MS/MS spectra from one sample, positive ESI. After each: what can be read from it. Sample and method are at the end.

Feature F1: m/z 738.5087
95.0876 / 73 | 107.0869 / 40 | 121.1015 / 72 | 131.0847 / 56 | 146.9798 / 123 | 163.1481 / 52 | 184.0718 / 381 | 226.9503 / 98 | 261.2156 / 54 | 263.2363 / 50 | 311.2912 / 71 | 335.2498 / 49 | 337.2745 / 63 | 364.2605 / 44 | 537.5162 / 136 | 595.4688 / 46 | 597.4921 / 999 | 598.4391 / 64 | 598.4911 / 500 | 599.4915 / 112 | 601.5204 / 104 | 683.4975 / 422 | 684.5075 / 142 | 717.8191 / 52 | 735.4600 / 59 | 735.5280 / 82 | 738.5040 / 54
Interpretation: Ion formula probably C41H73NO8P+. Elutes at 9.5 min.

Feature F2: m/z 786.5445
125.0007 / 20 | 146.9810 / 41 | 184.0725 / 999 | 185.0746 / 49 | 203.1794 / 21 | 337.2721 / 25 | 354.2766 / 21 | 361.2700 / 40 | 603.5339 / 47 "C39H71O4+" | 604.5389 / 21 | 605.5506 / 95 "C39H73O4+" | 606.5518 / 27 | 647.5030 / 399 | 648.5051 / 157 | 649.5085 / 25 | 783.4785 / 37 | 784.5077 / 25 | 784.5786 / 24 | 786.5399 / 119 "C46H77NO7P+ (precursor)"
Interpretation: Ion formula probably C46H77NO7P+. This ion alone may not settle the call. Elutes at 9.7 min.

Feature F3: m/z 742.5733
71.0894 / 25 | 86.0977 / 66 | 146.9805 / 85 | 184.0724 / 999 | 185.0770 / 32 | 537.5250 / 61 "C35H69O3+" | 538.5270 / 39 | 559.5001 / 28 | 598.4893 / 88 | 599.4995 / 25 | 601.5227 / 31 | 602.5267 / 27 | 683.4999 / 262 "C39H72O7P+ loss of C3H9N" | 684.5020 / 90 | 685.5009 / 37 | 717.4765 / 24 | 717.8089 / 25 | 740.5622 / 25 | 742.5712 / 142 "C42H81NO7P+ (precursor)"
Interpretation: Probably PC O-34:3, C42H80NO7P, as [M+H]+. Elutes at 9.5 min.

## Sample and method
Species: Mus musculus
Instrument: impact
Preparation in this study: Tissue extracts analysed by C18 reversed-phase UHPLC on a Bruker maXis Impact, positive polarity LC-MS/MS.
Treatment: GBS colonization
Method: C18 RP-UHPLC positive maXis Impact
Material: cervix
Repository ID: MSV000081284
